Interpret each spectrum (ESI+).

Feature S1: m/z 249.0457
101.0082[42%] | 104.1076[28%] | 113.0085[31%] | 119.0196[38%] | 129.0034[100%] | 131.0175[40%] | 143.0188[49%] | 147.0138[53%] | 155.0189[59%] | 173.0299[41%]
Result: Unassigned. RT 0.2 min.

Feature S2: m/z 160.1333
59.0506[6%] | 79.0212[10%] | 83.0495[23%] <C5H7O+ (loss of C3H11NO)> | 98.0609[8%] <C5H8NO+ (loss of C3H10O)> | 101.0596[78%] <C5H9O2+ (loss of C3H9N)> | 102.0625[6%] | 118.0637[6%] | 137.0105[8%] | 147.0693[6%] | 160.1333[100%] <C8H18NO2+ (precursor)>
Result: Composition C8H18NO2+; not identified further. This scan alone may not settle the call. RT 0.3 min.

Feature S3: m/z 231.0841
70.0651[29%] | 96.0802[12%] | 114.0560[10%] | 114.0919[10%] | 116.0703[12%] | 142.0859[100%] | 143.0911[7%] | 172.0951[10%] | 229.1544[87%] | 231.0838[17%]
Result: By mass alone: 70.0651 C4H8N+. RT 0.3 min.

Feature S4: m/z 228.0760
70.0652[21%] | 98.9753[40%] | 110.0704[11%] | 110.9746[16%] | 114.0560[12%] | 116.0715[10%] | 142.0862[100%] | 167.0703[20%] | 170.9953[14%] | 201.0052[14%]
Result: Reads as calcium adduct ion (CaC5H18NO6+). RT 0.4 min.

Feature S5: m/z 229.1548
70.0659[28%] <C4H8N+> | 96.0816[9%] <C6H10N+> | 114.0555[11%] <C5H8NO2+> | 114.0907[7%] <C6H12NO+> | 124.0759[9%] <C7H10NO+> | 142.0865[100%] <C7H12NO2+ (loss of C4H9NO)> | 166.0490[10%] | 167.0711[25%] | 184.0604[8%] | 229.1550[94%] <C11H21N2O3+ (precursor)>
Result: Tentative composition C11H21N2O3+. The call may need more than this one scan. RT 0.4 min.
Possible structures for C11H20N2O3 [M]+ (probability): 0.30 Tmap, CC(C(=O)N1CCCC1C(=O)[O-])[N+](C)(C)C | 0.70 not listed

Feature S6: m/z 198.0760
83.0372[7%] | 91.0546[5%] <C7H7+> | 111.0312[14%] <C5H5NO2+•> | 124.0413[5%] | 126.0549[100%] <C6H8NO2+ (loss of C3H4O2)> | 136.0386[6%] <C7H6NO2+ (loss of C2H6O2)> | 137.0605[12%] <C8H9O2+ (loss of CH3NO2)> | 152.0716[24%] <C8H10NO2+ (loss of CH2O2)> | 153.0802[6%] | 198.0757[39%] <C9H12NO4+ (precursor)>
Result: Tentative composition C9H12NO4+. RT 0.5 min.

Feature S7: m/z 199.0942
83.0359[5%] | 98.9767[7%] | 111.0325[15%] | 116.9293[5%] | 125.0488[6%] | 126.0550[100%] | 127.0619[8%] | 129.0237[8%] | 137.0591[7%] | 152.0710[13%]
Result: By mass alone: 152.0710 C8H10NO2+, 126.0550 C6H8NO2+. RT 0.5 min.

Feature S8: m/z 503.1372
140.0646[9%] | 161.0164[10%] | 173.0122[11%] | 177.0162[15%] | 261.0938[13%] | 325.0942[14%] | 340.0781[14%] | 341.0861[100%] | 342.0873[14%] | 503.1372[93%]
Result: Ion C19H28NaO14+, likely [M+Na]+ of C19H28O14; structure open. RT 0.5 min.

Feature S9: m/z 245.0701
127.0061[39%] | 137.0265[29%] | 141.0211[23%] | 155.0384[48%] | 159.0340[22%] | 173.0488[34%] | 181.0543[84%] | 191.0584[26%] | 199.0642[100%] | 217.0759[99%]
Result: Mass differences fit CO to 217.0759, CH2O2 to 199.0642, CH2O2 + H2O to 181.0543. RT 1.2 min.

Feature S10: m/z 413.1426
125.0961[7%] | 140.0672[9%] | 143.1058[9%] | 183.1000[100%] <C8H16NaO3+> | 185.0421[6%] <C6H10NaO5+> | 199.0656[10%] | 250.0804[9%] | 251.0885[12%] <C11H16NaO5+> | 255.1202[6%] <C11H20NaO5+> | 413.1429[35%] <C17H26NaO10+ (precursor)>
Result: Tentative composition C17H26NaO10+. The call may need more than this one scan. RT 1.3 min.
Possible structures for C17H26O10 [M+Na]+ (probability): 0.16 COc1cc(CC(O)CO)cc(OC)c1OC1OC(CO)C(O)C(O)C1O | 0.84 not listed

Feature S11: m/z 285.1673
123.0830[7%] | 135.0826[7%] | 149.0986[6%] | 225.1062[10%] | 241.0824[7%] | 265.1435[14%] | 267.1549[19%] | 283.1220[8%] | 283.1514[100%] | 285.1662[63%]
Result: No annotation. RT 2.8 min.

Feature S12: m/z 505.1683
137.0603[22%] <C8H9O2+> | 151.0380[7%] | 181.0506[8%] <C9H9O4+> | 203.0529[100%] <C6H12NaO6+> | 204.0566[11%] | 303.0844[30%] <C14H16NaO6+> | 307.1127[6%] | 325.1015[26%] | 326.1084[9%] | 505.1659[60%] <C23H30NaO11+ (precursor)>
Result: Tentatively Hovetrichoside A, COc1cc(C(CO)C(OC2OC(CO)C(O)C(O)C2O)c2ccc(O)c(OC)c2)ccc1O or a related isomer (C23H30O11, [M+Na]+). RT 2.9 min.
Possible structures for C23H30O11 [M+Na]+ (probability): 0.60 Hovetrichoside A, COc1cc(C(CO)C(OC2OC(CO)C(O)C(O)C2O)c2ccc(O)c(OC)c2)ccc1O | 0.40 not listed

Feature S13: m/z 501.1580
241.1415[5%] <C11H22NaO4+> | 242.1452[1%] | 281.1356[3%] <C13H22NaO5+> | 283.1522[13%] <C13H24NaO5+> | 284.1574[2%] | 285.1656[3%] | 317.0824[3%] | 369.1158[3%] <C15H22NaO9+> | 471.1069[2%] | 501.1577[100%] <C20H30NaO13+ (precursor)>
Result: Ion C20H30NaO13+, likely [M+Na]+ of C20H30O13; structure open. This scan alone may not settle the call. RT 3.0 min.

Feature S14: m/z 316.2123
81.0700[11%] <C6H9+> | 84.0826[5%] | 102.0915[100%] <C5H12NO+> | 115.0400[12%] <C5H7O3+> | 123.1171[36%] <C9H15+> | 128.1066[9%] <C7H14NO+> | 170.0571[5%] | 181.0506[5%] | 182.0555[6%] | 316.2123[18%] <C16H30NO5+ (precursor)>
Result: Ion C16H30NO5+, likely [M+H]+ of C16H29NO5; structure open. RT 3.0 min.
Possible structures for C16H29NO5 [M+H]+ (probability): 0.11 COC(=O)CCC(=O)OCCN1C(C)(C)CC(O)CC1(C)C | 0.03 CC1(C)CC(OC(=O)CCCC(=O)O)CC(C)(C)N1CCO (in silico) | 0.03 COC(=O)CCC(=O)OC1CC(C)(C)N(CCO)C(C)(C)C1 (in silico) | 0.83 not listed

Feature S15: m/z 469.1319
239.1281[6%] <C13H19O4+> | 249.0774[5%] | 267.1217[17%] <C12H20NaO5+> | 281.1346[10%] | 283.1511[15%] | 325.0875[9%] | 329.0843[6%] <C12H18NaO9+> | 407.1308[26%] <C18H24NaO9+ (loss of CH2O3)> | 409.1125[8%] <C19H21O10+ (loss of H5NaO2)> | 469.1325[100%] <C19H26NaO12+ (precursor)>
Result: Tentative composition C19H26NaO12+. RT 3.0 min.

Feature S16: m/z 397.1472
140.0686[4%] | 167.0690[21%] <C7H12NaO3+> | 185.0406[4%] | 219.0625[5%] <C10H12NaO4+> | 234.0861[50%] <C11H15NaO4+•> | 235.0947[37%] <C11H16NaO4+> | 236.0991[4%] | 252.0948[4%] | 367.1331[4%] | 397.1467[100%] <C17H26NaO9+ (precursor)>
Result: Tentative composition C17H26NaO9+. This scan alone may not settle the call. RT 3.1 min.

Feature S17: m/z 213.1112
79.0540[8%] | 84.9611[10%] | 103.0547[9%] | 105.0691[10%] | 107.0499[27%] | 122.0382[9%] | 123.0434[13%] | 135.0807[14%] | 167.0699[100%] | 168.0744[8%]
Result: Mass differences fit C2H6O to 167.0699. By mass alone: 135.0807 C9H11O+, 79.0540 C6H7+. RT 3.1 min.

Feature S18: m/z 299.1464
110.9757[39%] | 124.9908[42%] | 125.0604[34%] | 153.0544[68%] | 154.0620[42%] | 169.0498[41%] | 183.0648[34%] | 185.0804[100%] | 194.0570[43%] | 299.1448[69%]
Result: Unknown. RT 3.1 min.

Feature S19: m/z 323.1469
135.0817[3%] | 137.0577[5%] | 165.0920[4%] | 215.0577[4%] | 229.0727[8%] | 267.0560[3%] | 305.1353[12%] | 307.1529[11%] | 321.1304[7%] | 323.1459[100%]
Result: Ion C15H24NaO6+, likely [M+Na]+ of C15H24O6; structure open. RT 3.2 min.

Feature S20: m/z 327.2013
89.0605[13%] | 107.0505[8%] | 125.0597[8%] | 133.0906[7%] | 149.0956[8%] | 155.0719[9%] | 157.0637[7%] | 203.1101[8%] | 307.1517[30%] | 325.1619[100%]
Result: Tentative composition C14H31O8+. Much of the strong signal is not assigned to this ion. RT 3.3 min.

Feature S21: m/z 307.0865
120.0438[42%] <C7H6NO+> | 123.0795[74%] <C6H9N3+•> | 124.0867[100%] <C6H10N3+> | 136.0390[35%] <C7H6NO2+> | 148.0501[42%] <C7H6N3O+> | 184.0070[36%] <C7H6NO3S+> | 186.0326[42%] <C6H8N3O2S+> | 204.0438[50%] <C6H10N3O3S+> | 241.1084[65%] <C13H13N4O+ (loss of H2O2S)> | 307.0862[72%] <C13H15N4O3S+ (precursor)>
Result: [M+H]+ of C13H14N4O3S, probably Cc1cc(C)nc(NS(=O)(=O)c2ccc(NC=O)cc2)n1. Likely class: Benzene and substituted derivatives. RT 3.3 min.
Possible structures for C13H14N4O3S [M+H]+ (probability): 0.72 Cc1cc(C)nc(NS(=O)(=O)c2ccc(NC=O)cc2)n1 | 0.28 not listed

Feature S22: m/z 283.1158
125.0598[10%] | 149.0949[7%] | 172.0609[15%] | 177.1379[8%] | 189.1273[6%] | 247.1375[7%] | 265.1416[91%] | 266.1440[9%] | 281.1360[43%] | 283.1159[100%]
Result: By mass alone: 125.0598 C7H9O2+. RT 3.3 min.

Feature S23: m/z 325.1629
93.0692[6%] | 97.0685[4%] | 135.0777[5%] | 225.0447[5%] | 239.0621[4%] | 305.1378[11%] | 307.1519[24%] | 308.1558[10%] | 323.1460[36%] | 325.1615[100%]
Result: Tentative composition C15H26NaO6+. This scan alone may not settle the call. RT 3.3 min.

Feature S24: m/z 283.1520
143.0821[2%] | 165.0895[3%] <C8H14NaO2+> | 172.0608[3%] | 265.1417[62%] <C13H22NaO4+ (loss of H2O)> | 266.1472[6%] | 281.1359[18%] | 283.1519[100%] <C13H24NaO5+ (precursor)>
Result: Tentative composition C13H24NaO5+. RT 3.4 min.

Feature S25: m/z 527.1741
220.0711[12%] <C10H13NaO4+•> | 221.0775[8%] | 267.1208[4%] <C12H20NaO5+> | 283.1517[17%] <C13H24NaO5+> | 329.0842[19%] <C12H18NaO9+> | 383.1318[6%] <C16H24NaO9+> | 465.1737[17%] <C21H30NaO10+ (loss of CH2O3)> | 466.1768[5%] | 467.1552[8%] <C22H27O11+ (loss of H5NaO2)> | 527.1736[100%] <C22H32NaO13+ (precursor)>
Result: Ion C22H32NaO13+, likely [M+Na]+ of C22H32O13; structure open. RT 3.4 min.
Possible structures for C22H32O13 [M+Na]+ (probability): 0.10 COc1cc(CC(O)CO)ccc1OC1OC(COC(=O)CC(C)(O)CC(=O)O)C(O)C(O)C1O (in silico) | 0.90 not listed

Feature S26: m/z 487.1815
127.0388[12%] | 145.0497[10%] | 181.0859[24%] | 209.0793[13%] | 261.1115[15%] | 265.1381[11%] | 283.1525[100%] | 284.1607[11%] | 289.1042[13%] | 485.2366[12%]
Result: By mass alone: 145.0497 C6H9O4+, 127.0388 C6H7O3+. RT 3.4 min.

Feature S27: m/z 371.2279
89.0602[100%] <C4H9O2+> | 119.0510[6%] | 133.0855[43%] <C6H13O3+> | 135.0796[7%] | 177.1135[13%] | 215.0555[5%] | 244.0770[7%] | 353.1491[6%] | 369.1876[58%] | 369.2259[14%]
Result: Tentative composition C16H35O9+. RT 3.4 min.

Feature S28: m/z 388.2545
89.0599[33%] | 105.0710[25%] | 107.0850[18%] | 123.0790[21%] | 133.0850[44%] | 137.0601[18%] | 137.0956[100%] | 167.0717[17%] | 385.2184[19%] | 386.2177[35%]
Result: Composition C16H38NO9+; not identified further. This scan alone may not settle the call. RT 3.5 min.

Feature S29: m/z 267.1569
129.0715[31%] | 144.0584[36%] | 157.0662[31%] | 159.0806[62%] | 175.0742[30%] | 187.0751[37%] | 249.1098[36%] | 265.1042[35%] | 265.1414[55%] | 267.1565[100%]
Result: Tentative composition C13H24NaO4+. This scan alone may not settle the call. RT 3.5 min.

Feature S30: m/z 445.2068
111.0432[15%] | 175.0763[20%] <C11H11O2+> | 187.1116[17%] <C13H15O+> | 193.0863[44%] <C11H13O3+> | 199.1094[15%] | 217.1222[17%] <C14H17O2+> | 247.1331[26%] <C15H19O3+> | 265.1436[100%] <C15H21O4+> | 266.1464[16%] | 285.1305[21%]
Result: Tentatively dihydrophaseic acid 4-O-glucoside, CC(C=CC1(O)C2(C)COC1(C)CC(OC1OC(CO)C(O)C(O)C1O)C2)=CC(=O)O or a related isomer (C21H32O10, [M+H]+). RT 3.5 min.
Possible structures for C21H32O10 [M+H]+ (probability): 0.67 dihydrophaseic acid 4-O-glucoside, CC(C=CC1(O)C2(C)COC1(C)CC(OC1OC(CO)C(O)C(O)C1O)C2)=CC(=O)O | 0.09 CC1C2(OC3OC(CO)C(O)C(O)C3O)CC34CC(=O)OC3(CC(O)C4C)C1(C)CO2 | 0.24 not listed

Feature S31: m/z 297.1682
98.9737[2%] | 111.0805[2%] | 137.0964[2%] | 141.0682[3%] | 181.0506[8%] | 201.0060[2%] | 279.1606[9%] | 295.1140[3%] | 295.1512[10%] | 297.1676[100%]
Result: By mass alone: 137.0964 C9H13O+, 111.0805 C7H11O+. RT 3.5 min.

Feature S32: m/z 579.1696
281.1349[9%] | 283.1511[24%] <C13H24NaO5+> | 295.1542[9%] <C16H23O5+> | 297.1679[31%] <C14H26NaO5+> | 323.1461[27%] <C15H24NaO6+> | 353.1920[7%] | 365.0841[8%] <C15H18NaO9+> | 481.2594[10%] | 577.1862[13%] | 579.1683[100%] <C25H32NaO14+ (precursor)>
Result: Ion C25H32NaO14+, likely [M+Na]+ of C25H32O14; structure open. This scan alone may not settle the call. RT 3.5 min.
Possible structures for C25H32O14 [M+Na]+ (probability): 0.14 COc1cc(C(O)C(O)CO)ccc1OC1OC(COC(=O)c2cc(OC)c(O)c(OC)c2)C(O)C(O)C1O (in silico) | 0.86 not listed

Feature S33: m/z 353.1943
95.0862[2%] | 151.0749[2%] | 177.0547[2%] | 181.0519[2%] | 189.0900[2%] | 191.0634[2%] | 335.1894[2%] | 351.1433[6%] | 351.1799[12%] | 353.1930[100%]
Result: Unknown. RT 3.5 min.

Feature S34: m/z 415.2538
89.0598[100%] <C4H9O2+> | 133.0862[72%] <C6H13O3+> | 177.1111[13%] | 213.0444[9%] | 225.1111[10%] | 239.0679[12%] | 239.1228[14%] | 241.1018[11%] | 355.1355[12%] | 413.2134[40%]
Result: [M+H]+ of C18H38O10, probably Nonaethylene glycol, OCCOCCOCCOCCOCCOCCOCCOCCOCCO. RT 3.6 min.
Possible structures for C18H38O10 [M+H]+ (probability): 0.83 Nonaethylene glycol, OCCOCCOCCOCCOCCOCCOCCOCCOCCO | 0.17 not listed

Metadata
Species: Homo sapiens
Mass spectrometer: maXis
Preparation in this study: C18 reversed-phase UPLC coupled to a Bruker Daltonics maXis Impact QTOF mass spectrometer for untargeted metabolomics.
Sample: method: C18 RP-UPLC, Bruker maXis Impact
Data set: ONR Fecal match - ONR Plasma match
